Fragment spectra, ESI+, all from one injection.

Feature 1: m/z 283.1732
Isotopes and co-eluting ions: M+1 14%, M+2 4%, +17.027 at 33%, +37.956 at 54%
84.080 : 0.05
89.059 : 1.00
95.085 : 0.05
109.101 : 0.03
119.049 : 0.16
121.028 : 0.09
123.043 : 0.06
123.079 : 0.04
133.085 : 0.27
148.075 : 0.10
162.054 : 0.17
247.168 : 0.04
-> [M+H]+ of C12H26O7; best candidate, uncertain: Hexaethylene glycol, OCCOCCOCCOCCOCCOCCO. Confidence 0.58. tR 0.8 min. CE 27.
Ranked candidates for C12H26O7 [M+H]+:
0.58 Hexaethylene glycol, OCCOCCOCCOCCOCCOCCO
0.42 none of these
Fragment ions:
89.059: C4H9O2+
95.085: C7H11+
119.049: C8H7O+
121.028: C7H5O2+
123.043: C7H7O2+
123.079: C8H11O+
133.085: C6H13O3+

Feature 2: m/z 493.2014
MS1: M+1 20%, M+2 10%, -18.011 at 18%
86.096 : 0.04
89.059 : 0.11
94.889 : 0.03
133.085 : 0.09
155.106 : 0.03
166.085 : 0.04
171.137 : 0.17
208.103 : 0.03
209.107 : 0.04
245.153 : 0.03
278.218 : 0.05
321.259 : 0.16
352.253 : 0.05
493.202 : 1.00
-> Low-mass fragments fit 89.059 C4H9O2+, 86.096 C5H12N+. Commonly read as 89.059 (polyethylene glycol unit), 86.096 (leucine or isoleucine immonium), though other structures fit. tR 0.8 min. CE 27.

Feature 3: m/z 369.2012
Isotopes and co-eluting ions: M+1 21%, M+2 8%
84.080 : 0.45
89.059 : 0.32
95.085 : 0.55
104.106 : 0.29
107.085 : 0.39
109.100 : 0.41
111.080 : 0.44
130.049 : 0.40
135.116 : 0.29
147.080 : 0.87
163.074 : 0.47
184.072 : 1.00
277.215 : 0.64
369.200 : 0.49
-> Low-mass fragments fit 135.116 C10H15+, 130.049 C5H8NO3+, 107.085 C8H11+, 104.106 C5H14NO+, 95.085 C7H11+, 89.059 C4H9O2+, 84.080 C5H10N+. Commonly read as 104.106 (choline), 89.059 (polyethylene glycol unit), 84.080 (lysine or pipecolate immonium), though other structures fit. tR 0.8 min. CE 27.

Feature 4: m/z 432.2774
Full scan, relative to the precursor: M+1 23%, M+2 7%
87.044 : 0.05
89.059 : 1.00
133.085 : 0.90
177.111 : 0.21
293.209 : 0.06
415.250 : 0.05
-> [M+NH4]+ of C18H38O10, probably Nonaethylene glycol, OCCOCCOCCOCCOCCOCCOCCOCCOCCO. Class: Organooxygen compounds. Confidence 0.87. tR 0.8 min. CE 27.
Ranked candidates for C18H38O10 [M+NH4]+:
0.87 Nonaethylene glycol, OCCOCCOCCOCCOCCOCCOCCOCCOCCO
0.13 none of these
Fragment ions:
87.044: C4H7O2+
89.059: C4H9O2+ (*CCOCCO)
133.085: C6H13O3+ (*CCOCCOCCO)
177.111: C8H17O4+ (*CCOCCOCCOCCO)
415.250: C18H39O10+ (NH3 lost)

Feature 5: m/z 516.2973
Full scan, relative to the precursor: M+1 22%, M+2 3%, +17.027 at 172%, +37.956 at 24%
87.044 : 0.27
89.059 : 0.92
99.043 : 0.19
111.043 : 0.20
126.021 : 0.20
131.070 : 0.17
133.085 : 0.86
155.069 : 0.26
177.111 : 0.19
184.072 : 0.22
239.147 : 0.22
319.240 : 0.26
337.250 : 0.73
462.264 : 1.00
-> Tentative composition C26H46NO7S+. Class: Steroids and steroid derivatives. Confidence 0.78. tR 0.8 min. CE 27.
Ranked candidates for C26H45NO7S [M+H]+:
0.10 CC(CCC(=O)NCCS(=O)(=O)O)C1CCC2C3(O)CCC4CC(O)CCC4(C)C3CC(O)C12C
0.03 CC(CCC(=O)NCCS(=O)(=O)O)C1CCC2C3CC(O)C4CC(O)CCC4(C)C3CC(O)C12C
0.87 none of these
Fragment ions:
87.044: C4H7O2+
99.043: C5H7O2+
111.043: C6H7O2+
126.021: C2H8NO3S+
131.070: C6H11O3+
155.069: C8H11O3+
239.147: C10H23O6+
319.240: C24H31+
337.250: C24H33O+
462.264: C26H40NO4S+ (3 H2O lost)

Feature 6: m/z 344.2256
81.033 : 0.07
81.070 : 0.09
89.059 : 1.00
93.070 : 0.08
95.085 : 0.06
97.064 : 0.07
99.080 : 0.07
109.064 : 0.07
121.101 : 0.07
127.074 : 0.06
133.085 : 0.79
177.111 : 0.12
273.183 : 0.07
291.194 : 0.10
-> [M+NH4]+ of C14H30O8; best candidate, uncertain: heptaethylene glycol, OCCOCCOCCOCCOCCOCCOCCO. Confidence 0.58. The spectrum may be mixed. tR 0.9 min. CE 27.
Ranked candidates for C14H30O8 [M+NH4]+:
0.58 heptaethylene glycol, OCCOCCOCCOCCOCCOCCOCCO
0.42 none of these
Fragment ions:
81.033: C5H5O+
81.070: C6H9+
89.059: C4H9O2+
93.070: C7H9+
95.085: C7H11+
97.064: C6H9O+
99.080: C6H11O+
109.064: C7H9O+
121.101: C9H13+
127.074: C7H11O2+
133.085: C6H13O3+
177.111: C8H17O4+

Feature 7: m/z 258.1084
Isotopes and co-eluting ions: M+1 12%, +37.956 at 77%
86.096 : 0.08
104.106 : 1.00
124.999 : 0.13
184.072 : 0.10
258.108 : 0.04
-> Low-mass fragments fit 104.106 C5H14NO+, 86.096 C5H12N+. Commonly read as 104.106 (choline), though other structures fit. Candidate ion formulas, none certain: C10H16N3O5+ (score 0.65, explains 79%). Top candidate: [M+H]+ of C10H15N3O5. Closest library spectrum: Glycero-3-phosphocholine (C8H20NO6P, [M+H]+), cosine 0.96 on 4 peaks; too weak to name it. tR 0.9 min. CE 27.

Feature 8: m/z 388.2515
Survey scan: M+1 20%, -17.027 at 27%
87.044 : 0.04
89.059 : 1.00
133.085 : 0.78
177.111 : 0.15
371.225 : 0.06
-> [M+NH4]+ of C16H34O9, probably Octaethylene glycol, OCCOCCOCCOCCOCCOCCOCCOCCO. Class: Organooxygen compounds. Confidence 0.89. tR 0.8 min. CE 27.
Ranked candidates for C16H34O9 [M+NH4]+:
0.89 Octaethylene glycol, OCCOCCOCCOCCOCCOCCOCCOCCO
0.11 none of these
Fragment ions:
89.059: C4H9O2+ (*CCOCCO)
133.085: C6H13O3+ (*CCOCCOCCO)
177.111: C8H17O4+ (*CCOCCOCCOCCO)
371.225: C16H35O9+ (NH3 lost)

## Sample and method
Sample origin: Helicoverpa armigera
Acquired on: Thermo Fusion Tribrid Orbitrap
Time: mid response (12-24 h)
Method: positive mode
Medium: artificial diet
Material: whole larvae
Treatment: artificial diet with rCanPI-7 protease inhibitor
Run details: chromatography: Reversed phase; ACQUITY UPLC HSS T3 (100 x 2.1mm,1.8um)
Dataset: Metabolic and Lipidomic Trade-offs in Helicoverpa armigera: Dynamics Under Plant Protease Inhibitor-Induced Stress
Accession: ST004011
